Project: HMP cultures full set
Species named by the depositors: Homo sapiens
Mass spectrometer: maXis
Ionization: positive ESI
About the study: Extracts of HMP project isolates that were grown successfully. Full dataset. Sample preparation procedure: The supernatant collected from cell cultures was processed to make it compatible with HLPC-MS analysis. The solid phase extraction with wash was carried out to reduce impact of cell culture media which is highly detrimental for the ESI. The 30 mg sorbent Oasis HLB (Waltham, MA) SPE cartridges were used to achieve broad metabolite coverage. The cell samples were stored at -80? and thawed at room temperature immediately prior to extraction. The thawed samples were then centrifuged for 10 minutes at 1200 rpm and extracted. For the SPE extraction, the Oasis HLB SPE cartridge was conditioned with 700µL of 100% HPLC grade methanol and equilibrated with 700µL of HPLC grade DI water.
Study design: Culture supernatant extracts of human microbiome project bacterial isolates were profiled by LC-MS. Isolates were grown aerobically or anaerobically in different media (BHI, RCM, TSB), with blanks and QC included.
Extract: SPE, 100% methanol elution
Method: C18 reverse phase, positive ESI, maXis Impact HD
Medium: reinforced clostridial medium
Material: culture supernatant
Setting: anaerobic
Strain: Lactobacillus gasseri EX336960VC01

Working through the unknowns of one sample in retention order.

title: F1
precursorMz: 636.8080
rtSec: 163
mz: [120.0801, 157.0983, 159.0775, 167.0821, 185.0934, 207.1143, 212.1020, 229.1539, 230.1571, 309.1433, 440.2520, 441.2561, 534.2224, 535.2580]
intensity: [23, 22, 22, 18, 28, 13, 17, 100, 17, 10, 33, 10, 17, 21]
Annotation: Fragments with one fitting formula: 120.0801 C8H10N+. Often a marker: 120.0801 (phenylalanine immonium); isomers are possible.

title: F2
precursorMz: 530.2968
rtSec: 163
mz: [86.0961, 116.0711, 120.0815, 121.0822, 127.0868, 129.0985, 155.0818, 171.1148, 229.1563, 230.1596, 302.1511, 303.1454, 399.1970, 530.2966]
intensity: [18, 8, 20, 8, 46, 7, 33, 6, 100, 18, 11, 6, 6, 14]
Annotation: Ion C27H40N5O6+, likely [M+H]+ of C27H39N5O6; structure open. This scan alone may not settle the call.
Peak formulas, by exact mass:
- m/z 86.0961 C5H12N+
- m/z 116.0711 C5H10NO2+
- m/z 120.0815 C8H10N+
- m/z 127.0868 C6H11N2O+
- m/z 155.0818 C7H11N2O2+
- m/z 303.1454 C15H19N4O3+
- m/z 530.2966 C27H40N5O6+ (precursor)
Candidates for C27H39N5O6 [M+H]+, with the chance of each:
- CCC(C)C(NC(=O)C1CCCN1C(=O)C(Cc1ccccc1)NC(=O)C1CCCN1C(=O)CN)C(=O)O (0.15)
- CC(C)CC(NC(=O)C1CCCN1C(=O)C(Cc1ccccc1)NC(=O)C1CCCN1C(=O)CN)C(=O)O (0.04)
- CCC(C)C(NC(=O)C1CCCN1C(=O)CNC(=O)C1CCCN1C(=O)C(N)Cc1ccccc1)C(=O)O (0.03)
- none of these (0.78)

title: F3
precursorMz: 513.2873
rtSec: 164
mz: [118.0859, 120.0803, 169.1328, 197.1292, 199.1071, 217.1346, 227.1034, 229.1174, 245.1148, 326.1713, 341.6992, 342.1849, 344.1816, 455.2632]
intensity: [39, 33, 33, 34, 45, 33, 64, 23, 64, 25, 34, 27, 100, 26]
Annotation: Fragments with one fitting formula: 120.0803 C8H10N+, 118.0859 C5H12NO2+. Often a marker: 120.0803 (phenylalanine immonium); isomers are possible.

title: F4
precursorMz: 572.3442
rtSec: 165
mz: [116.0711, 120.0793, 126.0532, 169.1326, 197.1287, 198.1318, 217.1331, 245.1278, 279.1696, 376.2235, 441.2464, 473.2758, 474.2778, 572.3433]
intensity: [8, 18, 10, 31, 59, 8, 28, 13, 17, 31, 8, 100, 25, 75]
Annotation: Tentatively CC(C)CC(NC(=O)C(Cc1ccccc1)NC(=O)C1CCCN1C(=O)C1CCCN1C(=O)C(N)C(C)C)C(=O)O or a related isomer (C30H45N5O6, [M+H]+).
Peak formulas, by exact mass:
- m/z 116.0711 C5H10NO2+
- m/z 120.0793 C8H10N+
- m/z 126.0532 C4H6N4O+•
- m/z 169.1326 C9H17N2O+
- m/z 197.1287 C10H17N2O2+
- m/z 217.1331 C13H17N2O+
- m/z 245.1278 C14H17N2O2+
- m/z 279.1696 C15H23N2O3+
- m/z 441.2464 C24H33N4O4+
- m/z 473.2758 C25H37N4O5+ (C5H9NO lost)
- m/z 572.3433 C30H46N5O6+ (precursor)
Candidates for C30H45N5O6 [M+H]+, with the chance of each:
- CC(C)CC(NC(=O)C(Cc1ccccc1)NC(=O)C1CCCN1C(=O)C1CCCN1C(=O)C(N)C(C)C)C(=O)O (0.55)
- CCC(C)C(NC(=O)C(Cc1ccccc1)NC(=O)C1CCCN1C(=O)C1CCCN1C(=O)C(N)C(C)C)C(=O)O (in silico) (0.05)
- none of these (0.40)

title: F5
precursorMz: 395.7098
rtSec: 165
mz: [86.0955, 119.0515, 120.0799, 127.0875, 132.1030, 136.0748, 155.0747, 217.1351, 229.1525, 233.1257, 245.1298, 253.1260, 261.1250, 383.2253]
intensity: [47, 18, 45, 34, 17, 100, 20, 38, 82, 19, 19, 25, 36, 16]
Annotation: Fragments with one fitting formula: 120.0799 C8H10N+, 86.0955 C5H12N+. Often a marker: 120.0799 (phenylalanine immonium), 86.0955 (leucine or isoleucine immonium); isomers are possible.

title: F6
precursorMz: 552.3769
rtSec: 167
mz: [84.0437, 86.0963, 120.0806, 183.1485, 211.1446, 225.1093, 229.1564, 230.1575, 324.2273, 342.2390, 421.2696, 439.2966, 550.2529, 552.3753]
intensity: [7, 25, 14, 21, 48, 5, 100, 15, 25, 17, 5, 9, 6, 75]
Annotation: Ion C28H50N5O6+, likely [M+H]+ of C28H49N5O6; structure open.
Peak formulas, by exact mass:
- m/z 84.0437 C4H6NO+
- m/z 86.0963 C5H12N+
- m/z 120.0806 C8H10N+
- m/z 183.1485 C10H19N2O+
- m/z 211.1446 C11H19N2O2+
- m/z 324.2273 C17H30N3O3+
- m/z 342.2390 C17H32N3O4+
- m/z 421.2696 C23H37N2O5+
- m/z 439.2966 C27H39N2O3+
- m/z 552.3753 C28H50N5O6+ (precursor)
Candidates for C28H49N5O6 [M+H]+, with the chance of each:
- CCC(C)C(N)C(=O)N1CCCC1C(=O)NC(C(=O)N1CCCC1C(=O)NC(C(=O)O)C(C)CC)C(C)CC (in silico) (0.16)
- CC(C)CC(N)C(=O)N1CCCC1C(=O)NC(CC(C)C)C(=O)N1CCCC1C(=O)NC(CC(C)C)C(=O)O (0.07)
- none of these (0.77)

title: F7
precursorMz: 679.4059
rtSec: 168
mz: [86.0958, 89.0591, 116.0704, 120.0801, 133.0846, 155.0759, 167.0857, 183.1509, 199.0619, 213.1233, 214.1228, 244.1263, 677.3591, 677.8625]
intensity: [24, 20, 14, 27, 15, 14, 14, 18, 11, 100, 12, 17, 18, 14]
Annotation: Fragments with one fitting formula: 120.0801 C8H10N+, 116.0704 C5H10NO2+, 89.0591 C4H9O2+, 86.0958 C5H12N+. Often a marker: 120.0801 (phenylalanine immonium), 89.0591 (polyethylene glycol unit), 86.0958 (leucine or isoleucine immonium); isomers are possible.

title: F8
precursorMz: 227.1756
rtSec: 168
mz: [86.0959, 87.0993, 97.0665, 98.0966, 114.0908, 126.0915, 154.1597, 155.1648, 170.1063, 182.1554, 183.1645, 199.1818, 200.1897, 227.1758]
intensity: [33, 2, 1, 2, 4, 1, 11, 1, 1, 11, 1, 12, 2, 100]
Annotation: Ion C12H23N2O2+, likely [M+H]+ of C12H22N2O2; structure open. This scan alone may not settle the call.
Peak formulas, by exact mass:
- m/z 86.0959 C5H12N+
- m/z 98.0966 C6H12N+
- m/z 114.0908 C6H12NO+
- m/z 154.1597 C10H20N+ (C2H3NO2 lost)
- m/z 227.1758 C12H23N2O2+ (precursor)
Candidates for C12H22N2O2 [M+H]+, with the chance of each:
- Cyclo(L-leucyl-leucyl), CC(C)CC1NC(=O)C(CC(C)C)NC1=O (0.30)
- Cyclo-(Leu-Ile), CCC(C)C1N=C(O)C(CC(C)C)N=C1O (0.09)
- cyclo(L-isoleucyl-isoleucyl), CCC(C)C1NC(=O)C(C(C)CC)NC1=O (0.05)
- none of these (0.56)

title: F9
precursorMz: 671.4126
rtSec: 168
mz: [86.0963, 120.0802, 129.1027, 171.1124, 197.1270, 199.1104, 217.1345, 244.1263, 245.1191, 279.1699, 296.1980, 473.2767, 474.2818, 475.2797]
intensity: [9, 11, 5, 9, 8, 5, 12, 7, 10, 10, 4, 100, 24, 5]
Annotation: Tentatively CC(C)CC(NC(=O)C(Cc1ccccc1)NC(=O)C1CCCN1C(=O)C1CCCN1C(=O)C(NC(=O)C(N)C(C)C)C(C)C)C(=O)O or a related isomer (C35H54N6O7, [M+H]+).
Peak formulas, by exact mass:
- m/z 86.0963 C5H12N+
- m/z 120.0802 C8H10N+
- m/z 129.1027 C6H13N2O+
- m/z 171.1124 C8H15N2O2+
- m/z 197.1270 C10H17N2O2+
- m/z 199.1104 C14H15O+
- m/z 217.1345 C13H17N2O+
- m/z 279.1699 C15H23N2O3+
- m/z 473.2767 C25H37N4O5+
Candidates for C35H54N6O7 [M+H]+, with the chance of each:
- CC(C)CC(NC(=O)C(Cc1ccccc1)NC(=O)C1CCCN1C(=O)C1CCCN1C(=O)C(NC(=O)C(N)C(C)C)C(C)C)C(=O)O (0.51)
- CCC(C)C(NC(=O)C(Cc1ccccc1)NC(=O)C1CCCN1C(=O)C1CCCN1C(=O)C(NC(=O)C(N)C(C)C)C(C)C)C(=O)O (in silico) (0.05)
- none of these (0.44)

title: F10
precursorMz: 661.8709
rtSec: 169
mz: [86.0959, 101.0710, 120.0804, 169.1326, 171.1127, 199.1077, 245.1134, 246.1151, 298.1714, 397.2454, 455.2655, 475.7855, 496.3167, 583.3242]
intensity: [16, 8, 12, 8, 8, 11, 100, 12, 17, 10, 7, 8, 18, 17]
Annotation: Fragments with one fitting formula: 120.0804 C8H10N+, 101.0710 C4H9N2O+, 86.0959 C5H12N+. Often a marker: 86.0959 (leucine or isoleucine immonium); isomers are possible.

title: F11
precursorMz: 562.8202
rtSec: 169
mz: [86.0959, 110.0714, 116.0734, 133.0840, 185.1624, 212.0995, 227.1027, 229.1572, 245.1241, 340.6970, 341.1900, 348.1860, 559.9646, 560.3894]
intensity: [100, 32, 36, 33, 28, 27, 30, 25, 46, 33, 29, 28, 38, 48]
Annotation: Fragments with one fitting formula: 86.0959 C5H12N+. Often a marker: 86.0959 (leucine or isoleucine immonium); isomers are possible.

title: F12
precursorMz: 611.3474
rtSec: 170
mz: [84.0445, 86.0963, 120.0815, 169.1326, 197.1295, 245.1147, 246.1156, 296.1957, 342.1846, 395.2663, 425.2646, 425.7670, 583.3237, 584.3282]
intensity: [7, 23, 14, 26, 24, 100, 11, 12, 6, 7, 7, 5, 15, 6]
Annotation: Fragments with one fitting formula: 120.0815 C8H10N+, 86.0963 C5H12N+, 84.0445 C4H6NO+. Often a marker: 86.0963 (leucine or isoleucine immonium); isomers are possible.

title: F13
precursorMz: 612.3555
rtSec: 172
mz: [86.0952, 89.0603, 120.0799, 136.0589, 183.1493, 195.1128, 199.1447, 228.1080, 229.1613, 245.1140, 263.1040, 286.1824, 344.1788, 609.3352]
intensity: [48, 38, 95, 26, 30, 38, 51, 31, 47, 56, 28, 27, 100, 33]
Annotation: Fragments with one fitting formula: 89.0603 C4H9O2+, 86.0952 C5H12N+. Often a marker: 89.0603 (polyethylene glycol unit), 86.0952 (leucine or isoleucine immonium); isomers are possible.

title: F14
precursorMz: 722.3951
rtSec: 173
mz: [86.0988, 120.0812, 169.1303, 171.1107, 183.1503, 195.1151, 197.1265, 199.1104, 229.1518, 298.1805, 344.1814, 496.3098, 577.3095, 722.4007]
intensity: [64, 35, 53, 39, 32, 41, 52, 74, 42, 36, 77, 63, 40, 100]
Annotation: Fragments with one fitting formula: 120.0812 C8H10N+. Often a marker: 120.0812 (phenylalanine immonium); isomers are possible.

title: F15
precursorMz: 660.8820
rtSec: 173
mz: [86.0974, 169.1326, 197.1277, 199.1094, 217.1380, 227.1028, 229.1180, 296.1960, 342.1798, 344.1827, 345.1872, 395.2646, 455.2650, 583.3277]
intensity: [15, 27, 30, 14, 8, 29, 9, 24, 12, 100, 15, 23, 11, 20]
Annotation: Fragments with one fitting formula: 86.0974 C5H12N+. Often a marker: 86.0974 (leucine or isoleucine immonium); isomers are possible.

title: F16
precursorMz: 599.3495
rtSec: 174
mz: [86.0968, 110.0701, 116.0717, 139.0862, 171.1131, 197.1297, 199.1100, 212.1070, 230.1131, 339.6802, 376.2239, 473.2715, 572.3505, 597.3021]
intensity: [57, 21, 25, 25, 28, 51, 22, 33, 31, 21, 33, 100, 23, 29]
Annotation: Fragments with one fitting formula: 86.0968 C5H12N+. Often a marker: 86.0968 (leucine or isoleucine immonium); isomers are possible.

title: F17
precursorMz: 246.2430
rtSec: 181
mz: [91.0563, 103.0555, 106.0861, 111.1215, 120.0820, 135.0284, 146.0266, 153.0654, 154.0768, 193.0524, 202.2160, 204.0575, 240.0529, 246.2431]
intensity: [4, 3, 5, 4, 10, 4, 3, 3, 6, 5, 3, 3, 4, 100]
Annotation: Best ion formula, uncertain: C14H32NO2+.

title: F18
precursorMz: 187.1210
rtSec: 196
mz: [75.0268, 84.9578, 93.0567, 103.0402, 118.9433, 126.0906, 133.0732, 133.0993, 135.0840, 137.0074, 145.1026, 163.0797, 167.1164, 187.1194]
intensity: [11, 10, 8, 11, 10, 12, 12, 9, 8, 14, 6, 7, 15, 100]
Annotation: Best ion formula, uncertain: C10H16N2Na+. This ion alone may not settle the call.

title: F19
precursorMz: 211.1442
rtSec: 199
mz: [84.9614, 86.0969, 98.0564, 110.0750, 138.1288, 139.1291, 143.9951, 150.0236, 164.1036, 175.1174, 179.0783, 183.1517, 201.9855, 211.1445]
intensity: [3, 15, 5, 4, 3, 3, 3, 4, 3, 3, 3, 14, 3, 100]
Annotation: The ion is C11H19N2O2+.

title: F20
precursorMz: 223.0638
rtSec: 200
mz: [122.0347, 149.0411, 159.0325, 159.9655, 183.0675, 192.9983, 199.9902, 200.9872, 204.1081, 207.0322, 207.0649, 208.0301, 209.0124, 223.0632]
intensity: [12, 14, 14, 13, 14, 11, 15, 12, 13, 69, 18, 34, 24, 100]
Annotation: Likely siloxane background ion. This scan alone may not settle the call.

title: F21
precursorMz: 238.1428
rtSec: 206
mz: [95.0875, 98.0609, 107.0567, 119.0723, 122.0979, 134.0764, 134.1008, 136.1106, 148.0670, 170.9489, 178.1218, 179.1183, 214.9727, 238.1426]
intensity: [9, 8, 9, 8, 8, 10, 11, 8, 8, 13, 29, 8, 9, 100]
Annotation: Best ion formula, uncertain: C13H20NO3+. This scan alone may not settle the call.

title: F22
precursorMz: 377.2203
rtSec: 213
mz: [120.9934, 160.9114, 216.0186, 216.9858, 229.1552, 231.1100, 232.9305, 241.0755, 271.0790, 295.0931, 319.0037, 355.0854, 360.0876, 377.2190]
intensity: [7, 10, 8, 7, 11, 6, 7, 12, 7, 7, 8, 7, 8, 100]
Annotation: Best ion formula, uncertain: C22H30N2NaO2+. This ion alone may not settle the call.

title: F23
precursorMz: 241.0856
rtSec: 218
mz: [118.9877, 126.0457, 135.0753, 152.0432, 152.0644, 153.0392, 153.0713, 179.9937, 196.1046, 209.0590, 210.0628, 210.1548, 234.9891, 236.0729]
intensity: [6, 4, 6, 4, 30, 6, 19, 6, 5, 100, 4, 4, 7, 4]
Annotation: The ion is C15H13O3+. This scan alone may not settle the call.
Peak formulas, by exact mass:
- m/z 209.0590 C14H9O2+ (CH4O lost)

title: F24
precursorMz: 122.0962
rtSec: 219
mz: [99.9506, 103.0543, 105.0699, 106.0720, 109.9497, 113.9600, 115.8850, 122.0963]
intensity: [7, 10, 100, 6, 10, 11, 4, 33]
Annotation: The ion is C8H12N+. Class: Benzene and substituted derivatives. This scan alone may not settle the call.
Peak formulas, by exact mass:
- m/z 105.0699 C8H9+ (NH3 lost)
- m/z 122.0963 C8H12N+ (precursor)

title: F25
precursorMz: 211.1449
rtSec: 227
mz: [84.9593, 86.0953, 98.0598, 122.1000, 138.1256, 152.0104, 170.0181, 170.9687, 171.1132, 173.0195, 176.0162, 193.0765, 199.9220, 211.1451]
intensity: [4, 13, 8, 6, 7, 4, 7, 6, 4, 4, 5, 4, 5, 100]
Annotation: Best ion formula, uncertain: C11H19N2O2+.

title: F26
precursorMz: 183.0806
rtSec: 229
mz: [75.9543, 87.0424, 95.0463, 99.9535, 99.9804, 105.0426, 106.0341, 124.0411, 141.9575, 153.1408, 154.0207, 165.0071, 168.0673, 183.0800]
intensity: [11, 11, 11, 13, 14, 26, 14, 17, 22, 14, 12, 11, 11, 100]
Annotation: The ion is C13H11O+. This scan alone may not settle the call. Much of the strong signal is not assigned to this ion.

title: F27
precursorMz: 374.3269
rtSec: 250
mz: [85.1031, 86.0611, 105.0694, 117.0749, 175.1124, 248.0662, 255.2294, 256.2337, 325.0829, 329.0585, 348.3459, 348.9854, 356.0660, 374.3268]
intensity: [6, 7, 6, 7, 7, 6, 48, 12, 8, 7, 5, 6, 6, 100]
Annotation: Best ion formula, uncertain: C21H44NO4+.

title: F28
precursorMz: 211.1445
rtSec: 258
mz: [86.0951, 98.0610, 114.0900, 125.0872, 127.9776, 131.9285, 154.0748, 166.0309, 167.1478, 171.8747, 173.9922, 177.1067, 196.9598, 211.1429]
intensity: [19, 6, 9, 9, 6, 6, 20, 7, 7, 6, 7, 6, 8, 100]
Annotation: Ion C11H19N2O2+, likely [M+H]+ of C11H18N2O2; structure open.

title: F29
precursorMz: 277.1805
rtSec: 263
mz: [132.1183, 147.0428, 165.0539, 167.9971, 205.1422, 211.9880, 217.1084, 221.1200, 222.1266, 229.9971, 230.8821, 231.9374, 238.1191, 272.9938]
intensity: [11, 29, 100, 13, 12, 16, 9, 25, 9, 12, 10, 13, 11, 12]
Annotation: Best ion formula, uncertain: C17H25O3+.
Peak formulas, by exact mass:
- m/z 147.0428 C9H7O2+
- m/z 165.0539 C9H9O3+
